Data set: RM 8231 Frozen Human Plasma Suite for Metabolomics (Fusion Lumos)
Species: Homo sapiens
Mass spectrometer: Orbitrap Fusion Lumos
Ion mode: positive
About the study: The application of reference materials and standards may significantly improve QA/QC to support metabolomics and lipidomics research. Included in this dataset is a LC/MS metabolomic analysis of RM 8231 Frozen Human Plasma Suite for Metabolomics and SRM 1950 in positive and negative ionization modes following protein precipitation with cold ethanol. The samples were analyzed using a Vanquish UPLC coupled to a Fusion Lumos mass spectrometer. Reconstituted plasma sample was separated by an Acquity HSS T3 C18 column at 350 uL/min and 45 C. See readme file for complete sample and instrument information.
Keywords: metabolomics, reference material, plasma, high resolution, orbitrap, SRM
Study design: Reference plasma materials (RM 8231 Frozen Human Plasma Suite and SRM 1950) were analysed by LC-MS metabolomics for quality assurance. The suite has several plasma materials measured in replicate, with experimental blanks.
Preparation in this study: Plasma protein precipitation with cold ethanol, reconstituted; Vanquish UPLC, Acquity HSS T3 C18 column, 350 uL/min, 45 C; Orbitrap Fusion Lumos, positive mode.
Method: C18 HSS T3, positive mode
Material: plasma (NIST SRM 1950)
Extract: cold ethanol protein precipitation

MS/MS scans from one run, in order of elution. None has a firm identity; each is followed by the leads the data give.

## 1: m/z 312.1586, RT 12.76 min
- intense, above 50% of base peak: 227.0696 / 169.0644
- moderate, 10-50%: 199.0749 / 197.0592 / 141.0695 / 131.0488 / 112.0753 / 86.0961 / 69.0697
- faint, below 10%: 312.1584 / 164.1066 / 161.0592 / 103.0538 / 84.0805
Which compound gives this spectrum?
[M+H]+ of C19H21NO3, probably Piperettine, O=C(C=CC=CC=Cc1ccc2c(c1)OCO2)N1CCCCC1. Likely class: Benzodioxoles. Estimated probability 0.72.
Ranked candidates for C19H21NO3 [M+H]+: Piperettine, O=C(C=CC=CC=Cc1ccc2c(c1)OCO2)N1CCCCC1, p=0.72; something else, p=0.28
Peaks: 69.0697 C5H9+; 84.0805 C5H10N+ tetrahydropyridinium (piperidine type); 86.0961 C5H12N+ (*N1CCCCC1); 112.0753 C6H10NO+ (*C(=O)N1CCCCC1); 131.0488 C9H7O+; 141.0695 C11H9+; 161.0592 C10H9O2+; 164.1066 C10H14NO+ (*C=CC=CC(=O)N1CCCCC1); 169.0644 C12H9O+; 197.0592 C13H9O2+; 199.0749 C13H11O2+ (*C=CC=CC=Cc1ccc2c(c1)OCO2); 227.0696 C14H11O3+ (*C(=O)C=CC=CC=Cc1ccc2c(c1)OCO2); 312.1584 C19H22NO3+ precursor

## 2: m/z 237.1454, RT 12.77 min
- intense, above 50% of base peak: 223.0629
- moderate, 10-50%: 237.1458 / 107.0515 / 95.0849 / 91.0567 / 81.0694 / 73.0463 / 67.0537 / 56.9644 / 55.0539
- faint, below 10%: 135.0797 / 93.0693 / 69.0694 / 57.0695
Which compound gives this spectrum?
Reads as siloxane background ion. Estimated probability 0.95.

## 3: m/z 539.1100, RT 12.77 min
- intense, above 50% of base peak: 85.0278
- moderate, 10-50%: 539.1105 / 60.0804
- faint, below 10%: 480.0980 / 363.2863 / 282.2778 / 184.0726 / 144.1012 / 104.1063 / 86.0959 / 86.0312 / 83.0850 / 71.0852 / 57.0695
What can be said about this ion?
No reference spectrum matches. No confident formula. Low-mass fragments fit 104.1063 C5H14NO+, 85.0278 C4H5O2+, 60.0804 C3H10N+. Often a marker: 85.0278 (the acylcarnitine marker); isomers are possible.

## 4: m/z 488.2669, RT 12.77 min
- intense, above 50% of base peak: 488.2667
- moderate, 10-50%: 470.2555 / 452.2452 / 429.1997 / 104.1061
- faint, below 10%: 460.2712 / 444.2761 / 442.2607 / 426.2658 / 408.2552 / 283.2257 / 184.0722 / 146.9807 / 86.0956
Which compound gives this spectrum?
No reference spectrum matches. Candidate ion formulas, none certain: C24H42NO7S+ 0.34. Mass differences fit H2O to 470.2555, 2 H2O to 452.2452. Low-mass fragments fit 104.1061 C5H14NO+, 86.0956 C5H12N+. Often a marker: 104.1061 (choline); isomers are possible.

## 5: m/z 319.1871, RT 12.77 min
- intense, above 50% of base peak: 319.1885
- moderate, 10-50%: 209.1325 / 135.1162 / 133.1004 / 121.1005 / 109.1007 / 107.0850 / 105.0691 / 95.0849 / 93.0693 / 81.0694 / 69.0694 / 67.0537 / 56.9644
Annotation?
Tentative composition C19H27O4+. Estimated probability 0.69.
Ranked candidates for C19H26O4 [M+H]+: CCC(=CCOc1ccc2c(c1)OCO2)CCC1OC1(C)CC, p=0.05; CCCC1(C)OC1CCC(C)=CCOc1ccc2c(c1)OCO2, p=0.05; something else, p=0.90
Peaks: 67.0537 C5H7+; 69.0694 C5H9+; 81.0694 C6H9+; 93.0693 C7H9+; 95.0849 C7H11+; 105.0691 C8H9+; 107.0850 C8H11+; 109.1007 C8H13+; 121.1005 C9H13+; 133.1004 C10H13+; 135.1162 C10H15+; 319.1885 C19H27O4+ precursor

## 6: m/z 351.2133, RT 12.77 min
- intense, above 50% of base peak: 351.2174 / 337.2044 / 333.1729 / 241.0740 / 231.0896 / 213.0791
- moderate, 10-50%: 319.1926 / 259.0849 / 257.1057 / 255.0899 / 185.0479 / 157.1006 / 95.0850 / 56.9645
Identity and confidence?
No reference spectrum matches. No confident formula. Low-mass fragments fit 157.1006 C12H13+, 95.0850 C7H11+.

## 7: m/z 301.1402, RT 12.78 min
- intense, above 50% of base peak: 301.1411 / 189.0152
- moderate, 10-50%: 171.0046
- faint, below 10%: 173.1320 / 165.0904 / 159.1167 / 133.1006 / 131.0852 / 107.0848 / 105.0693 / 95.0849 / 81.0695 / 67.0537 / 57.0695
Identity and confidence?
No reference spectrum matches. Candidate ion formulas, none certain: C11H26O7P+ 0.33. Low-mass fragments fit 173.1320 C13H17+, 165.0904 C10H13O2+, 133.1006 C10H13+, 131.0852 C10H11+, 107.0848 C8H11+, 105.0693 C8H9+, 95.0849 C7H11+, 81.0695 C6H9+, 67.0537 C5H7+, 57.0695 C4H9+.

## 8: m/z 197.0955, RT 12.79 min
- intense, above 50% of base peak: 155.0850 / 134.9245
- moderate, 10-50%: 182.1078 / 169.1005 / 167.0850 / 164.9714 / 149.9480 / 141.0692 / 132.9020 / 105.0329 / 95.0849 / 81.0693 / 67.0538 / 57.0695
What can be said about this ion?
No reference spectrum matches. No confident formula. Mass differences fit CO to 169.1005, CH2O to 167.0850, C2H2O to 155.0850. Low-mass fragments fit 169.1005 C13H13+, 167.0850 C13H11+, 155.0850 C12H11+, 141.0692 C11H9+, 57.0695 C4H9+.

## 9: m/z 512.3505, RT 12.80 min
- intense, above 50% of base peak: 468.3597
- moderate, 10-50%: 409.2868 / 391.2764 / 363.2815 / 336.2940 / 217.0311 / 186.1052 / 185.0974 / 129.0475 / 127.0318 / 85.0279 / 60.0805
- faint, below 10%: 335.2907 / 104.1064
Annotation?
Ion C27H50N3O4S+, likely [M]+ of C27H50N3O4S; structure open. Estimated probability 0.81.
Ranked candidates for C27H50N3O4S [M]+: CCCCCCCCCCCCCCCCC(Sc1ncc(CC(C(=O)O)[N+](C)(C)C)[nH]1)C(=O)O (in silico), p=0.17; something else, p=0.83
Peaks: 60.0805 C3H10N+; 85.0279 C4H5O2+; 104.1064 C5H14NO+; 127.0318 C5H7N2S+; 129.0475 C5H9N2S+; 186.1052 C8H16N3S+; 217.0311 C12H9O2S+; 363.2815 C22H39N2S+; 391.2764 C23H39N2OS+; 409.2868 C23H41N2O2S+; 468.3597 C26H50N3O2S+ (loss of CO2)

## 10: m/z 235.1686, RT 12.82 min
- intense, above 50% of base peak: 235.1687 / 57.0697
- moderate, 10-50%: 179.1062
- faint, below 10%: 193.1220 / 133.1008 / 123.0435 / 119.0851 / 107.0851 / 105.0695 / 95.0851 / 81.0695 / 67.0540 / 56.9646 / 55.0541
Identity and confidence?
[M+H]+ of C15H22O2; a weak lead is 3,5-Ditert-butyl-4-hydroxybenzaldehyde, CC(C)(C)c1cc(C=O)cc(C(C)(C)C)c1O or something close to it. Estimated probability 0.52.
Ranked candidates for C15H22O2 [M+H]+: 3,5-Ditert-butyl-4-hydroxybenzaldehyde, CC(C)(C)c1cc(C=O)cc(C(C)(C)C)c1O, p=0.26; 3,5-Di-tert-butylsalicylaldehyde, CC(C)(C)c1cc(C=O)c(O)c(C(C)(C)C)c1, p=0.12; something else, p=0.62
Peaks: 55.0541 C4H7+; 57.0697 C4H9+; 67.0540 C5H7+; 81.0695 C6H9+; 95.0851 C7H11+; 119.0851 C9H11+; 123.0435 C7H7O2+; 179.1062 C11H15O2+ (loss of C4H8); 193.1220 C12H17O2+ (loss of C3H6); 235.1687 C15H23O2+ precursor

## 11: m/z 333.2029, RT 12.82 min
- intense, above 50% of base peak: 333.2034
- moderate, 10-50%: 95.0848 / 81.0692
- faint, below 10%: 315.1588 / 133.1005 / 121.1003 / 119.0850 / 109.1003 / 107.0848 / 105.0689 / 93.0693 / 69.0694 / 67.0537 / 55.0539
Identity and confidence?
Tentative composition C18H30NaO4+. This spectrum alone may not be enough to confirm it. Estimated probability 0.71.
Peaks: 55.0539 C4H7+; 67.0537 C5H7+; 69.0694 C5H9+; 81.0692 C6H9+; 93.0693 C7H9+; 95.0848 C7H11+; 105.0689 C8H9+; 107.0848 C8H11+; 109.1003 C8H13+; 119.0850 C9H11+; 121.1003 C9H13+; 133.1005 C10H13+; 333.2034 C18H30NaO4+ precursor

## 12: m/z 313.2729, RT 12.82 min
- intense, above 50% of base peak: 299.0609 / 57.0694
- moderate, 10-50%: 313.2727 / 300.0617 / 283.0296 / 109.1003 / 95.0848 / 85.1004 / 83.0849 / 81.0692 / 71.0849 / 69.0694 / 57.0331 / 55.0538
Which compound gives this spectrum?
The ion is C19H37O3+. Likely class: Glycerolipids. Estimated probability 1.00.
Peaks: 55.0538 C4H7+; 57.0331 C3H5O+; 57.0694 C4H9+; 69.0694 C5H9+; 71.0849 C5H11+; 81.0692 C6H9+; 83.0849 C6H11+; 85.1004 C6H13+; 95.0848 C7H11+; 109.1003 C8H13+; 313.2727 C19H37O3+ precursor

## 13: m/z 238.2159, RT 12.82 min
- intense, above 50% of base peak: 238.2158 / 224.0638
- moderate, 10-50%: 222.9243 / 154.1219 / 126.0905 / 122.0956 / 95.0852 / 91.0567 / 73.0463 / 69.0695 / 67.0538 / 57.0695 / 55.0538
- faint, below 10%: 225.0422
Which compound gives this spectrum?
Tentative composition C15H28NO+.

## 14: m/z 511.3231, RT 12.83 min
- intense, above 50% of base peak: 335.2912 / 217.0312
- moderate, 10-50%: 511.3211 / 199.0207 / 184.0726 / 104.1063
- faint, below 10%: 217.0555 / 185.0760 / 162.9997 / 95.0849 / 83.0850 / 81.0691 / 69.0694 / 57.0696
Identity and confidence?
Tentative composition C26H48NaO8+. Estimated probability 0.65.
Peaks: 69.0694 C5H9+; 81.0691 C6H9+; 83.0850 C6H11+; 95.0849 C7H11+; 184.0726 C9H12O4+•; 199.0207 C6H8NaO6+; 217.0312 C6H10NaO7+; 511.3211 C26H48NaO8+ precursor

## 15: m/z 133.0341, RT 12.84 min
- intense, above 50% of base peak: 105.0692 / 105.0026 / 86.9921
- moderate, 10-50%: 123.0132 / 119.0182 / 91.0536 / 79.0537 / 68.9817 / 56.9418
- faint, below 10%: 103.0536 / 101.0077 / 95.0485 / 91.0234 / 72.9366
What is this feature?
Likely magnesium adduct ion: MgC3H9O4+. Estimated probability 0.97.

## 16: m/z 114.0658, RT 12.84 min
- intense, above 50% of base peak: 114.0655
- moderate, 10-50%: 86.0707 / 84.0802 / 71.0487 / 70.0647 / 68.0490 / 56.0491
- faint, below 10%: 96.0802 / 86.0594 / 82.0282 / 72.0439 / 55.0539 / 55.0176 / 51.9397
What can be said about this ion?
Ion C4H8N3O+, likely [M+H]+ of C4H7N3O; structure open.

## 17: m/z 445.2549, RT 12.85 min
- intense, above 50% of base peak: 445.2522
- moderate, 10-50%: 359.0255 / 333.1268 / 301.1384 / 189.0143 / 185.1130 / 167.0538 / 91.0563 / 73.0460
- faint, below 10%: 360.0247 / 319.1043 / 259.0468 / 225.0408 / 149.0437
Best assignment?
Tentative composition C24H38NaO6+.

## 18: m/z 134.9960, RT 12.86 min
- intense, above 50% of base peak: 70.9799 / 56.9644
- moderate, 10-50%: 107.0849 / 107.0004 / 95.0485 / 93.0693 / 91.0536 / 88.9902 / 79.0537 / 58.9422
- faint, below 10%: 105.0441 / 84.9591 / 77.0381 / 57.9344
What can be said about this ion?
Likely calcium adduct ion: CaC2H7O4+. Estimated probability 0.93.

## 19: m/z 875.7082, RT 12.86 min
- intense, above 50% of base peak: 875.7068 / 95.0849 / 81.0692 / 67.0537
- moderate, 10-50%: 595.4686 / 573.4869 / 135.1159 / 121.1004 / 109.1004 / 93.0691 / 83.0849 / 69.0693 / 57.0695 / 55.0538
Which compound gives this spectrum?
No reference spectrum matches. No confident formula. Low-mass fragments fit 135.1159 C10H15+, 121.1004 C9H13+, 109.1004 C8H13+, 95.0849 C7H11+, 93.0691 C7H9+, 83.0849 C6H11+, 81.0692 C6H9+, 69.0693 C5H9+, 67.0537 C5H7+, 57.0695 C4H9+, 55.0538 C4H7+.

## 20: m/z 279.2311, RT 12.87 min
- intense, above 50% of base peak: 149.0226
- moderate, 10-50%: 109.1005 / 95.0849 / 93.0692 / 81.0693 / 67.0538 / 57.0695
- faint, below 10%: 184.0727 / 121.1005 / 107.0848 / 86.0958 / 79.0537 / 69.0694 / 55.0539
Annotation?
The ion is C18H31O2+. Likely class: Fatty Acyls. Estimated probability 1.00.
Peaks: 55.0539 C4H7+; 57.0695 C4H9+; 67.0538 C5H7+; 69.0694 C5H9+; 79.0537 C6H7+; 81.0693 C6H9+; 93.0692 C7H9+; 95.0849 C7H11+; 107.0848 C8H11+; 109.1005 C8H13+; 121.1005 C9H13+

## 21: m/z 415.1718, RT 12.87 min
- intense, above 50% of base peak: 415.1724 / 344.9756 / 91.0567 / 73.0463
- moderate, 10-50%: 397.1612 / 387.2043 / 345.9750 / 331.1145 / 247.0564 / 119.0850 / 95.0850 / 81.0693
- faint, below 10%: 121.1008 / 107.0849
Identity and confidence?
Tentative composition C21H28NaO7+. Much of the strong signal is not assigned to this ion.

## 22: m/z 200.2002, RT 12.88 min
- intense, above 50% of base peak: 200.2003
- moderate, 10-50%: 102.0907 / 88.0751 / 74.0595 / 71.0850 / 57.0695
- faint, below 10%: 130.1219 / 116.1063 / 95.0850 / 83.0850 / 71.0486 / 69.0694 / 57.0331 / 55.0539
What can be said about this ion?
Likely Dodecanamide, CCCCCCCCCCCC(N)=O or a close isomer (C12H25NO, [M+H]+). Likely class: Fatty Acyls. Estimated probability 0.76.
Ranked candidates for C12H25NO [M+H]+: Dodecanamide, CCCCCCCCCCCC(N)=O, p=0.76; something else, p=0.24
Peaks: 55.0539 C4H7+; 57.0331 C3H5O+; 57.0695 C4H9+; 69.0694 C5H9+; 71.0486 C4H7O+; 71.0850 C5H11+; 74.0595 C3H8NO+; 83.0850 C6H11+; 88.0751 C4H10NO+; 95.0850 C7H11+; 102.0907 C5H12NO+ (loss of C7H14); 116.1063 C6H14NO+ (loss of C6H12); 130.1219 C7H16NO+ (loss of C5H10); 200.2003 C12H26NO+ precursor

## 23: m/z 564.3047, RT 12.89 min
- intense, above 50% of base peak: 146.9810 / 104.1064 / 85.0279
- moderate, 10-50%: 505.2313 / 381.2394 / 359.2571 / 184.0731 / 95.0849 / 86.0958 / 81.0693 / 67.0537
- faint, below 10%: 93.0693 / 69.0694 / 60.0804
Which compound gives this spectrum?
Probably LPC 20:5, C28H48NO7P, as [M+Na]+. Estimated probability 0.78.
Peaks: 60.0804 C3H10N+; 67.0537 C5H7+; 69.0694 C5H9+; 81.0693 C6H9+; 85.0279 C4H5O2+; 86.0958 C5H12N+; 93.0693 C7H9+; 95.0849 C7H11+; 104.1064 C5H14NO+; 146.9810 C2H5NaO4P+; 359.2571 C23H35O3+; 381.2394 C25H33O3+

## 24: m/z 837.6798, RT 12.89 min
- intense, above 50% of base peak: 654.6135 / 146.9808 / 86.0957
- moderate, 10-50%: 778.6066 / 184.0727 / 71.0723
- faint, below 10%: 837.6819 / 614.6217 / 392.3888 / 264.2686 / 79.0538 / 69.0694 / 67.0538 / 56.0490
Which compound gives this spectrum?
Probably SM 42:1;O2, C47H95N2O6P, as [M+Na]+. Estimated probability 0.82.
Peaks: 56.0490 C3H6N+; 67.0538 C5H7+; 69.0694 C5H9+; 86.0957 C5H12N+; 146.9808 C2H5NaO4P+; 614.6217 C42H80NO+; 837.6819 C47H95N2NaO6P+ precursor

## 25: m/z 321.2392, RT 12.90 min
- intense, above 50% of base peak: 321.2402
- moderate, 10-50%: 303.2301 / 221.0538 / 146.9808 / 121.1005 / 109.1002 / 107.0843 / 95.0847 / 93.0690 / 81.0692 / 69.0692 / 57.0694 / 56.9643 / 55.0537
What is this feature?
Tentative composition C20H33O3+. Estimated probability 0.80.
Peaks: 55.0537 C4H7+; 57.0694 C4H9+; 69.0692 C5H9+; 81.0692 C6H9+; 93.0690 C7H9+; 95.0847 C7H11+; 107.0843 C8H11+; 109.1002 C8H13+; 121.1005 C9H13+; 303.2301 C20H31O2+ (loss of H2O); 321.2402 C20H33O3+ precursor

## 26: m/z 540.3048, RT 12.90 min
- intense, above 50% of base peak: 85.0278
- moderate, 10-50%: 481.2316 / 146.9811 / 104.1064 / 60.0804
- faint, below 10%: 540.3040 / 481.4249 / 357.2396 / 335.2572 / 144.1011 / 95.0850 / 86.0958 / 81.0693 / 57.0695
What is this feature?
Ion C26H48NNaO7P+, likely [M+Na]+ of C26H48NO7P; structure open. Likely class: Glycerophospholipids. This scan alone may not settle the call. Estimated probability 0.92.
Peaks: 60.0804 C3H10N+; 85.0278 C4H5O2+; 86.0958 C5H12N+; 104.1064 C5H14NO+; 146.9811 C2H5NaO4P+; 540.3040 C26H48NNaO7P+ precursor

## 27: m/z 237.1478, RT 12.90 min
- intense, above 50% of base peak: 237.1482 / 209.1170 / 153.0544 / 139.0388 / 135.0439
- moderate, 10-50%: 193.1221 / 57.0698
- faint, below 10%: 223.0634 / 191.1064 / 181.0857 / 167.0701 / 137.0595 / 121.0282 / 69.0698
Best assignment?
The ion is C14H21O3+. Estimated probability 1.00.
Peaks: 57.0698 C4H9+; 121.0282 C7H5O2+; 135.0439 C8H7O2+; 137.0595 C8H9O2+; 139.0388 C7H7O3+ (loss of C7H14); 153.0544 C8H9O3+ (loss of C6H12); 181.0857 C10H13O3+ (loss of C4H8); 193.1221 C12H17O2+ (loss of C2H4O); 237.1482 C14H21O3+ precursor

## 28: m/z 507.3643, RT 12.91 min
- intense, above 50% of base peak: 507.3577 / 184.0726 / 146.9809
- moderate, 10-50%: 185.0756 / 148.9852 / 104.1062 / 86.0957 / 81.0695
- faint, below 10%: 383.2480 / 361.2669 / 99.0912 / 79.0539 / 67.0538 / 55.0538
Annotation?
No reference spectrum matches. No confident formula. Low-mass fragments fit 104.1062 C5H14NO+, 99.0912 C5H11N2+, 86.0957 C5H12N+, 81.0695 C6H9+, 79.0539 C6H7+, 67.0538 C5H7+, 55.0538 C4H7+. Often a marker: 104.1062 (choline); isomers are possible.

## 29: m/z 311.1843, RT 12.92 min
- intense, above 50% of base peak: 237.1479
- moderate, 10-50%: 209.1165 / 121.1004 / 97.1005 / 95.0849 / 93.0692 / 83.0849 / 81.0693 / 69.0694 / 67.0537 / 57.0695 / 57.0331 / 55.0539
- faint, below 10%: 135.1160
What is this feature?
Tentative composition C17H27O5+. Estimated probability 0.89.
Peaks: 55.0539 C4H7+; 57.0331 C3H5O+; 57.0695 C4H9+; 67.0537 C5H7+; 69.0694 C5H9+; 81.0693 C6H9+; 83.0849 C6H11+; 93.0692 C7H9+; 95.0849 C7H11+; 97.1005 C7H13+; 121.1004 C9H13+; 135.1160 C10H15+; 209.1165 C12H17O3+; 237.1479 C14H21O3+ (loss of C3H6O2)
